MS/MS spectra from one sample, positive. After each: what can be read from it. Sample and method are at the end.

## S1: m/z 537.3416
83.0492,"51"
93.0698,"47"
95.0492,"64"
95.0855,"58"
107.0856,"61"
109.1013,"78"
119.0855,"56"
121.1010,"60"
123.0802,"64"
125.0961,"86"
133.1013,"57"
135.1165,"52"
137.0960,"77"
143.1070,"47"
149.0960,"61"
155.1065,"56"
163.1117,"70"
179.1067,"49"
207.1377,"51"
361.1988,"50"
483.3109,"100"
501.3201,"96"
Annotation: Likely formula C30H48O8 ([M+H]+, ion C30H49O8+). (p = 0.80). Elutes at 11.0 min.
Assigned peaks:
- 501.3201: C30H45O6+ loss of 2 H2O
- 483.3109: C30H43O5+ loss of 3 H2O
- 207.1377: C13H19O2+
- 179.1067: C11H15O2+
- 163.1117: C11H15O+
- 155.1065: C9H15O2+
- 149.0960: C10H13O+
- 143.1070: C8H15O2+
- 137.0960: C9H13O+
- 135.1165: C10H15+
- 133.1013: C10H13+
- 125.0961: C8H13O+
- 123.0802: C8H11O+
- 121.1010: C9H13+
- 119.0855: C9H11+
- 109.1013: C8H13+
- 107.0856: C8H11+
- 95.0855: C7H11+
- 95.0492: C6H7O+
- 93.0698: C7H9+
- 83.0492: C5H7O+

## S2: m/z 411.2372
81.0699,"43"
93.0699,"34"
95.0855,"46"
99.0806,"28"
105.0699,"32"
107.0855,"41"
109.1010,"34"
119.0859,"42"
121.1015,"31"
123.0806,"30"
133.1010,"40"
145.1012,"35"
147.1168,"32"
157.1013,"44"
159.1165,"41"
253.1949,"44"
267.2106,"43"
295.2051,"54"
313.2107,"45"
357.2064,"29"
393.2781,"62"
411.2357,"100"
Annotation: Best ion formula, uncertain: C22H35O7+. (p = 0.63). Elutes at 10.8 min.
Assigned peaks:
- 411.2357: precursor
- 357.2064: C22H29O4+ loss of 3 H2O
- 295.2051: C21H27O+
- 267.2106: C20H27+
- 253.1949: C19H25+
- 159.1165: C12H15+
- 157.1013: C12H13+
- 147.1168: C11H15+
- 145.1012: C11H13+
- 133.1010: C10H13+
- 123.0806: C8H11O+
- 121.1015: C9H13+
- 119.0859: C9H11+
- 109.1010: C8H13+
- 107.0855: C8H11+
- 105.0699: C8H9+
- 99.0806: C6H11O+
- 95.0855: C7H11+
- 93.0699: C7H9+
- 81.0699: C6H9+

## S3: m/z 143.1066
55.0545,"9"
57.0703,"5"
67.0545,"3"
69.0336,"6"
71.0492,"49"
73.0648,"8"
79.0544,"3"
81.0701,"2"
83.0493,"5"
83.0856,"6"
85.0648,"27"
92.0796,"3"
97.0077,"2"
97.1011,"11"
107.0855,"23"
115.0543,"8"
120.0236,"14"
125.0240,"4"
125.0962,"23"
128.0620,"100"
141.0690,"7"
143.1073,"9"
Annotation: The ion is C8H15O2+. (p = 1.00). Elutes at 11.1 min.
Assigned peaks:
- 143.1073: precursor
- 125.0962: C8H13O+ loss of H2O
- 107.0855: C8H11+ loss of 2 H2O
- 97.1011: C7H13+ loss of CH2O2
- 85.0648: C5H9O+ loss of C3H6O
- 83.0856: C6H11+ loss of C2H4O2
- 83.0493: C5H7O+ loss of C3H8O
- 73.0648: C4H9O+ loss of C4H6O
- 71.0492: C4H7O+ loss of C4H8O
- 69.0336: C4H5O+ loss of C4H10O
- 57.0703: C4H9+ loss of C4H6O2
- 55.0545: C4H7+ loss of C4H8O2

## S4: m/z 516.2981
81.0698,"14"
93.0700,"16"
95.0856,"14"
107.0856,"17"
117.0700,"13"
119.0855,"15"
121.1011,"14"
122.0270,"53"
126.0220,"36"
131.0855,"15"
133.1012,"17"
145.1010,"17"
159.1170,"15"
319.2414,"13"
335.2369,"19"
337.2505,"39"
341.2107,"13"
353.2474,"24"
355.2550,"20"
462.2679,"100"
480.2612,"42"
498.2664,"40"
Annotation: [M+H]+ of C26H45NO7S; probably Taurocholic acid, CC(CCC(=O)NCCS(=O)(=O)O)C1CCC2C3C(O)CC4CC(O)CCC4(C)C3CC(O)C12C or a near isomer. Likely class: Steroids and steroid derivatives. (p = 0.82). Elutes at 10.8 min.
Ranked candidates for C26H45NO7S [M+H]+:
- CC(CCC(=O)NCCS(=O)(=O)O)C1CCC2C3(O)CCC4CC(O)CCC4(C)C3CC(O)C12C: 0.08
- taurohyocholic acid, CC(CCC(=O)NCCS(=O)(=O)O)C1CCC2C3C(O)C(O)C4CC(O)CCC4(C)C3CCC12C: 0.04
- Taurocholic acid, CC(CCC(=O)NCCS(=O)(=O)O)C1CCC2C3C(O)CC4CC(O)CCC4(C)C3CC(O)C12C: 0.04
- not listed: 0.84
Assigned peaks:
- 462.2679: C26H40NO4S+ loss of 3 H2O
- 353.2474: C24H33O2+
- 335.2369: C24H31O+
- 319.2414: C24H31+
- 159.1170: C12H15+
- 145.1010: C11H13+
- 133.1012: C10H13+
- 131.0855: C10H11+
- 126.0220: C2H8NO3S+
- 122.0270: C3H8NO2S+
- 121.1011: C9H13+
- 119.0855: C9H11+
- 117.0700: C9H9+
- 107.0856: C8H11+
- 95.0856: C7H11+
- 93.0700: C7H9+
- 81.0698: C6H9+

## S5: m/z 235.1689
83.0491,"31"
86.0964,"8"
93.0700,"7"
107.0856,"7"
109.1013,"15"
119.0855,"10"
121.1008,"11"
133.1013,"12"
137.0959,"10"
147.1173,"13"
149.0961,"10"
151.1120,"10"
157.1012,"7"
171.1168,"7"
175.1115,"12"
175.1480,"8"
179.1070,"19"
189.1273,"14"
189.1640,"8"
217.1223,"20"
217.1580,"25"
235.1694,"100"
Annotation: Precursor loses H2O to 217.1580, C2H6O to 189.1273, C4H8 to 179.1070, C2H4O2 to 175.1480. Low-mass fragments fit 151.1120 C10H15O+, 149.0961 C10H13O+, 147.1173 C11H15+, 137.0959 C9H13O+, 133.1013 C10H13+, 121.1008 C9H13+, 119.0855 C9H11+, 109.1013 C8H13+, 107.0856 C8H11+, 93.0700 C7H9+, 86.0964 C5H12N+, 83.0491 C5H7O+. Formula: undetermined. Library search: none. Elutes at 11.1 min.

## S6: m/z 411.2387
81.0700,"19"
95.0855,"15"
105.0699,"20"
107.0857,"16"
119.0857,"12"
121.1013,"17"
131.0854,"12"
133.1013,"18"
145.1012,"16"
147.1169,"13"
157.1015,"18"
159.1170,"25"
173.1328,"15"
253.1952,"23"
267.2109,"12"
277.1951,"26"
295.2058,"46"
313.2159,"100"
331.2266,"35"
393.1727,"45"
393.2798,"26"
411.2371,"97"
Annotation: Best ion formula, uncertain: C22H35O7+. This ion alone may not settle the call. (p = 0.83). Elutes at 11.0 min.
Assigned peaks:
- 411.2371: precursor
- 331.2266: C21H31O3+ loss of CH4O4
- 313.2159: C21H29O2+ loss of CH6O5
- 295.2058: C21H27O+
- 277.1951: C21H25+
- 267.2109: C20H27+
- 253.1952: C19H25+
- 173.1328: C13H17+
- 159.1170: C12H15+
- 157.1015: C12H13+
- 147.1169: C11H15+
- 145.1012: C11H13+
- 133.1013: C10H13+
- 131.0854: C10H11+
- 121.1013: C9H13+
- 119.0857: C9H11+
- 107.0857: C8H11+
- 105.0699: C8H9+
- 95.0855: C7H11+
- 81.0700: C6H9+

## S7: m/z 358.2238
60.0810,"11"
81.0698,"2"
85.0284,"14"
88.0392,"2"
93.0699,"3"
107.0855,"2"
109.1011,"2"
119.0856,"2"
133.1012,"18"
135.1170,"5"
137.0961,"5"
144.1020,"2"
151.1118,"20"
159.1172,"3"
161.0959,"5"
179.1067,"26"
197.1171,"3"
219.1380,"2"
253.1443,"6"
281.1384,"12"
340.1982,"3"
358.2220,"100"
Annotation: Likely the lipid CAR 11:2;O2 (C18H31NO6, [M+H]+). (p = 0.76). Elutes at 10.7 min.
Assigned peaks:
- 358.2220: precursor
- 281.1384: C15H21O5+ loss of C3H11NO
- 253.1443: C14H21O4+
- 197.1171: C11H17O3+
- 179.1067: C11H15O2+
- 161.0959: C11H13O+
- 159.1172: C12H15+
- 151.1118: C10H15O+
- 144.1020: C7H14NO2+
- 137.0961: C9H13O+
- 135.1170: C10H15+
- 133.1012: C10H13+
- 119.0856: C9H11+
- 109.1011: C8H13+
- 107.0855: C8H11+
- 93.0699: C7H9+
- 88.0392: C3H6NO2+
- 85.0284: C4H5O2+
- 81.0698: C6H9+
- 60.0810: C3H10N+

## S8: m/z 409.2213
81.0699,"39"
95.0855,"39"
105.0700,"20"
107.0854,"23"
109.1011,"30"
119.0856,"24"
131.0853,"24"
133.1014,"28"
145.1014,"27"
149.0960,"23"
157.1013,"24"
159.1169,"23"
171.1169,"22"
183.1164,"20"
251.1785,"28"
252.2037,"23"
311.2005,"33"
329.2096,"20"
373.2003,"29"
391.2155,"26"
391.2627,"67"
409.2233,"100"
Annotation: Likely formula C22H32O7 ([M+H]+, ion C22H33O7+). (p = 0.76). Elutes at 10.9 min.
Assigned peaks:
- 409.2233: precursor
- 373.2003: C22H29O5+ loss of 2 H2O
- 311.2005: C21H27O2+ loss of CH6O5
- 251.1785: C19H23+
- 183.1164: C14H15+
- 171.1169: C13H15+
- 159.1169: C12H15+
- 157.1013: C12H13+
- 149.0960: C10H13O+
- 145.1014: C11H13+
- 133.1014: C10H13+
- 131.0853: C10H11+
- 119.0856: C9H11+
- 109.1011: C8H13+
- 107.0854: C8H11+
- 105.0700: C8H9+
- 95.0855: C7H11+
- 81.0699: C6H9+

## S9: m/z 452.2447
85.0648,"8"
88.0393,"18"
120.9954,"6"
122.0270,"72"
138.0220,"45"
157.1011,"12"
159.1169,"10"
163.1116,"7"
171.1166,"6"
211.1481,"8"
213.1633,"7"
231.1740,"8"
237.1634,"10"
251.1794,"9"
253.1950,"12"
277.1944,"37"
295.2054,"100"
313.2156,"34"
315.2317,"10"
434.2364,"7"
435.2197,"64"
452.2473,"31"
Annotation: Likely formula C24H37NO5S ([M+H]+, ion C24H38NO5S+). Likely class: Steroids and steroid derivatives. (p = 0.81). Elutes at 10.9 min.
Assigned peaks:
- 452.2473: precursor
- 435.2197: C24H35O5S+ loss of NH3
- 434.2364: C24H36NO4S+ loss of H2O
- 315.2317: C21H31O2+
- 313.2156: C21H29O2+
- 295.2054: C21H27O+
- 277.1944: C21H25+
- 253.1950: C19H25+
- 251.1794: C19H23+
- 237.1634: C18H21+
- 231.1740: C16H23O+
- 213.1633: C16H21+
- 211.1481: C16H19+
- 171.1166: C13H15+
- 163.1116: C11H15O+
- 159.1169: C12H15+
- 157.1011: C12H13+
- 138.0220: C3H8NO3S+
- 122.0270: C3H8NO2S+
- 120.9954: C3H5O3S+
- 88.0393: C3H6NO2+
- 85.0648: C5H9O+

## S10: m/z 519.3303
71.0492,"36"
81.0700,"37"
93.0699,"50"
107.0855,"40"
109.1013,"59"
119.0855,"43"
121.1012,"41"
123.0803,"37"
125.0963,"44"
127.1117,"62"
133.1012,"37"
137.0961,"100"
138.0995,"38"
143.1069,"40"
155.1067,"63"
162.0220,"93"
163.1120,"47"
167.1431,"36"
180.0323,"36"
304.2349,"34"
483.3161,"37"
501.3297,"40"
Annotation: Best ion formula, uncertain: C30H47O7+. This ion alone may not settle the call. (p = 0.63). Elutes at 11.0 min.
Assigned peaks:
- 167.1431: C11H19O+
- 163.1120: C11H15O+
- 155.1067: C9H15O2+
- 143.1069: C8H15O2+
- 137.0961: C9H13O+
- 133.1012: C10H13+
- 127.1117: C8H15O+
- 125.0963: C8H13O+
- 123.0803: C8H11O+
- 121.1012: C9H13+
- 119.0855: C9H11+
- 109.1013: C8H13+
- 107.0855: C8H11+
- 93.0699: C7H9+
- 81.0700: C6H9+
- 71.0492: C4H7O+

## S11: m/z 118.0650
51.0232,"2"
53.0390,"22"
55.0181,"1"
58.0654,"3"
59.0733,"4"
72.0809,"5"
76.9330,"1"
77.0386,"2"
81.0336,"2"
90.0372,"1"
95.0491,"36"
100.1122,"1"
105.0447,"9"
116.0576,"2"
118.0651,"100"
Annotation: The ion is C8H8N+. Elutes at 10.8 min.

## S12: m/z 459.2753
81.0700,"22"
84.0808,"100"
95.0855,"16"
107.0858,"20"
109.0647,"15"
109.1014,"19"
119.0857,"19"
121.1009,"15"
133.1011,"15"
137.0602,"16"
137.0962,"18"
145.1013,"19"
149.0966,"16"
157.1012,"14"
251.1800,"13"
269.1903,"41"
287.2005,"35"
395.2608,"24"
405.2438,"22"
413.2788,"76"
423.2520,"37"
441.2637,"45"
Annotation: Precursor loses 3 H2O to 405.2438, CH2O2 + H2O to 395.2608. Low-mass fragments fit 157.1012 C12H13+, 149.0966 C10H13O+, 145.1013 C11H13+, 137.0962 C9H13O+, 137.0602 C8H9O2+, 133.1011 C10H13+, 121.1009 C9H13+, 119.0857 C9H11+, 109.1014 C8H13+, 109.0647 C7H9O+, 107.0858 C8H11+, 95.0855 C7H11+, 84.0808 C5H10N+, 81.0700 C6H9+. Formula: undetermined. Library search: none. Elutes at 11.0 min.

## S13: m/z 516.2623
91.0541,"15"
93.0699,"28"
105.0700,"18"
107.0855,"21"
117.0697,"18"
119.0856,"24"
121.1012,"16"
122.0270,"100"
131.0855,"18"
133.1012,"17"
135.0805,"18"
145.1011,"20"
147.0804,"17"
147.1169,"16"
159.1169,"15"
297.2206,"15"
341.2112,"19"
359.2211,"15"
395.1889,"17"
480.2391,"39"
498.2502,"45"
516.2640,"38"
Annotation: Likely formula C25H41NO8S ([M+H]+, ion C25H42NO8S+). (p = 0.80). Elutes at 10.8 min.
Assigned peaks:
- 516.2640: precursor
- 498.2502: C25H40NO7S+ loss of H2O
- 395.1889: C21H31O5S+
- 359.2211: C22H31O4+
- 341.2112: C22H29O3+
- 297.2206: C21H29O+
- 159.1169: C12H15+
- 147.1169: C11H15+
- 147.0804: C10H11O+
- 145.1011: C11H13+
- 135.0805: C9H11O+
- 133.1012: C10H13+
- 131.0855: C10H11+
- 122.0270: C3H8NO2S+
- 121.1012: C9H13+
- 119.0856: C9H11+
- 117.0697: C9H9+
- 107.0855: C8H11+
- 105.0700: C8H9+
- 93.0699: C7H9+
- 91.0541: C7H7+

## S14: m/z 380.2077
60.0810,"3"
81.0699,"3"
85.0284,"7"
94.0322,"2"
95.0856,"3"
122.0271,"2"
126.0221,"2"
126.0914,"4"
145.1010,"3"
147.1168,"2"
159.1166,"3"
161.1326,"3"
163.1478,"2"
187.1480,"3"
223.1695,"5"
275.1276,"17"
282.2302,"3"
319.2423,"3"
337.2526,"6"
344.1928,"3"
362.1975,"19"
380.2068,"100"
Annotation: Precursor loses H2O to 362.1975, H3PO4 to 282.2302. Low-mass fragments fit 163.1478 C12H19+, 161.1326 C12H17+, 159.1166 C12H15+, 147.1168 C11H15+, 145.1010 C11H13+, 126.0914 C7H12NO+, 95.0856 C7H11+, 85.0284 C4H5O2+, 81.0699 C6H9+, 60.0810 C3H10N+. Formula: undetermined. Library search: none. Elutes at 10.7 min.

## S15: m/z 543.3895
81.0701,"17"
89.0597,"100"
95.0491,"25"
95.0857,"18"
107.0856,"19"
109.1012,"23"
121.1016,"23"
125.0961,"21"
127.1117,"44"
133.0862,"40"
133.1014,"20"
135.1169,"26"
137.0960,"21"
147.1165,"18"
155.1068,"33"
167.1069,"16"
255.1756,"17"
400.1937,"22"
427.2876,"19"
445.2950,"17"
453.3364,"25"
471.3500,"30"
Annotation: Likely formula C30H54O8 ([M+H]+, ion C30H55O8+). A better scan would help confirm this. (p = 0.76). Elutes at 10.8 min.
Assigned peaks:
- 453.3364: C30H45O3+ loss of H10O5
- 445.2950: C27H41O5+ loss of C3H14O3
- 167.1069: C10H15O2+
- 155.1068: C9H15O2+
- 147.1165: C11H15+
- 137.0960: C9H13O+
- 135.1169: C10H15+
- 133.1014: C10H13+
- 127.1117: C8H15O+
- 125.0961: C8H13O+
- 121.1016: C9H13+
- 109.1012: C8H13+
- 107.0856: C8H11+
- 95.0857: C7H11+
- 95.0491: C6H7O+
- 81.0701: C6H9+

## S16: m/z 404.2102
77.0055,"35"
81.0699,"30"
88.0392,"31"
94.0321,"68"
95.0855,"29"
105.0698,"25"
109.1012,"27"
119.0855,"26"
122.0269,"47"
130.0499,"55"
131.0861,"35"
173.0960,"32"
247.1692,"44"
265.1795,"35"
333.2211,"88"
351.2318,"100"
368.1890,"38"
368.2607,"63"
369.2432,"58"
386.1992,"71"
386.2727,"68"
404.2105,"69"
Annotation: Precursor loses H2O to 386.1992, 2 H2O to 368.1890. Low-mass fragments fit 131.0861 C10H11+, 130.0499 C5H8NO3+, 119.0855 C9H11+, 109.1012 C8H13+, 105.0698 C8H9+, 95.0855 C7H11+, 88.0392 C3H6NO2+, 81.0699 C6H9+. Formula: undetermined. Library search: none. Elutes at 11.0 min.

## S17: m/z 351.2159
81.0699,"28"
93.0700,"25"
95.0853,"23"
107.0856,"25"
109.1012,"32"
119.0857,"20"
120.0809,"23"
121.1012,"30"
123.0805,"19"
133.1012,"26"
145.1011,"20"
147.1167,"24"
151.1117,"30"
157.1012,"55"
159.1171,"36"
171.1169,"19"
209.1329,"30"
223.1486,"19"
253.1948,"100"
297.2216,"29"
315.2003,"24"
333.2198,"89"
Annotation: Low-mass fragments fit 171.1169 C13H15+, 159.1171 C12H15+, 157.1012 C12H13+, 151.1117 C10H15O+, 147.1167 C11H15+, 145.1011 C11H13+, 133.1012 C10H13+, 123.0805 C8H11O+, 121.1012 C9H13+, 120.0809 C8H10N+, 119.0857 C9H11+, 109.1012 C8H13+, 107.0856 C8H11+, 95.0853 C7H11+, 93.0700 C7H9+, 81.0699 C6H9+. Formula: undetermined. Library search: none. Elutes at 10.9 min.

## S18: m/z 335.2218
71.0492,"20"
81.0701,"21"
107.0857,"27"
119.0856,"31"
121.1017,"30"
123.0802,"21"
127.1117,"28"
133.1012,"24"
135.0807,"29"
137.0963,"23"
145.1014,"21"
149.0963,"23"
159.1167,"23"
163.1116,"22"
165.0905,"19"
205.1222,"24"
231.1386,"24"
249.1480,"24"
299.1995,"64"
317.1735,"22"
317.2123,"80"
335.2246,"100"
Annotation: Precursor loses H2O to 317.2123. Low-mass fragments fit 163.1116 C11H15O+, 159.1167 C12H15+, 149.0963 C10H13O+, 145.1014 C11H13+, 137.0963 C9H13O+, 135.0807 C9H11O+, 133.1012 C10H13+, 127.1117 C8H15O+, 123.0802 C8H11O+, 121.1017 C9H13+, 119.0856 C9H11+, 107.0857 C8H11+, 81.0701 C6H9+, 71.0492 C4H7O+. Formula: undetermined. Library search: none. Elutes at 10.7 min.

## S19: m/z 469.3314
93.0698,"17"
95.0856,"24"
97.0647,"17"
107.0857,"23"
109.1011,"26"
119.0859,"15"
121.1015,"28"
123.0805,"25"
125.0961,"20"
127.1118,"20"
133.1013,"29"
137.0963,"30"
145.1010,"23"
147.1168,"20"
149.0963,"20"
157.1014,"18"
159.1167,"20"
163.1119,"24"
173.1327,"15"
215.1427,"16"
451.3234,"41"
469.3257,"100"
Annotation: Low-mass fragments fit 173.1327 C13H17+, 163.1119 C11H15O+, 159.1167 C12H15+, 157.1014 C12H13+, 149.0963 C10H13O+, 147.1168 C11H15+, 145.1010 C11H13+, 137.0963 C9H13O+, 133.1013 C10H13+, 127.1118 C8H15O+, 125.0961 C8H13O+, 123.0805 C8H11O+, 121.1015 C9H13+, 119.0859 C9H11+, 109.1011 C8H13+, 107.0857 C8H11+, 97.0647 C6H9O+, 95.0856 C7H11+, 93.0698 C7H9+. Formula: undetermined. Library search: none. Elutes at 10.8 min.

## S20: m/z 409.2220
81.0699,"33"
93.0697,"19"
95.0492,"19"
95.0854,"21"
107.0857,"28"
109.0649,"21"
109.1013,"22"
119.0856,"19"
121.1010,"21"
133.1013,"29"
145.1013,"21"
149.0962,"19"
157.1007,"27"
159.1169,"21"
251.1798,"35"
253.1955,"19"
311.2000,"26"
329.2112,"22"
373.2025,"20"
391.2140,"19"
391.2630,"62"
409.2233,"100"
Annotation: Likely formula C22H32O7 ([M+H]+, ion C22H33O7+). (p = 0.77). Elutes at 10.8 min.
Assigned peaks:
- 409.2233: precursor
- 329.2112: C21H29O3+ loss of CH4O4
- 311.2000: C21H27O2+ loss of CH6O5
- 253.1955: C19H25+
- 251.1798: C19H23+
- 159.1169: C12H15+
- 157.1007: C12H13+
- 149.0962: C10H13O+
- 145.1013: C11H13+
- 133.1013: C10H13+
- 121.1010: C9H13+
- 119.0856: C9H11+
- 109.1013: C8H13+
- 109.0649: C7H9O+
- 107.0857: C8H11+
- 95.0854: C7H11+
- 95.0492: C6H7O+
- 93.0697: C7H9+
- 81.0699: C6H9+

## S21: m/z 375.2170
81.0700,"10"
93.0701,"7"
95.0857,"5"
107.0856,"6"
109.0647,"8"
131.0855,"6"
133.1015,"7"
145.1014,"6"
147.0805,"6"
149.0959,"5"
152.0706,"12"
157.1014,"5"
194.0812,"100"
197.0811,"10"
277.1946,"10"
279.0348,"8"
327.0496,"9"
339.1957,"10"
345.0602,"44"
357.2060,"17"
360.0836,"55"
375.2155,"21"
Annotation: Precursor loses H2O to 357.2060, 2 H2O to 339.1957. Low-mass fragments fit 157.1014 C12H13+, 152.0706 C8H10NO2+, 149.0959 C10H13O+, 145.1014 C11H13+, 133.1015 C10H13+, 131.0855 C10H11+, 109.0647 C7H9O+, 107.0856 C8H11+, 95.0857 C7H11+, 93.0701 C7H9+, 81.0700 C6H9+. Formula: undetermined. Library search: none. Elutes at 10.8 min.

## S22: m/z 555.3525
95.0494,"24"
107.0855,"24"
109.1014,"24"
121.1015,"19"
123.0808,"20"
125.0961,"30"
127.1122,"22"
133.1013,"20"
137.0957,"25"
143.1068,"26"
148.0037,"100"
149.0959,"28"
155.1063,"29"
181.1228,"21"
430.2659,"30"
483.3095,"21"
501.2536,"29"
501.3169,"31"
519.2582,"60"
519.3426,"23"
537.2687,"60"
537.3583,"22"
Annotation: Low-mass fragments fit 155.1063 C9H15O2+, 149.0959 C10H13O+, 143.1068 C8H15O2+, 137.0957 C9H13O+, 133.1013 C10H13+, 127.1122 C8H15O+, 125.0961 C8H13O+, 123.0808 C8H11O+, 121.1015 C9H13+, 109.1014 C8H13+, 107.0855 C8H11+, 95.0494 C6H7O+. Formula: undetermined. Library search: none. Elutes at 11.1 min.

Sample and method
Source: Homo sapiens
Method: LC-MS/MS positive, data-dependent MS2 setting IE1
Material: meconium
Project: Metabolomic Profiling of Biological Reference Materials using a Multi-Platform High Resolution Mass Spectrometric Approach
Keywords: Metabolomics, Biofluid
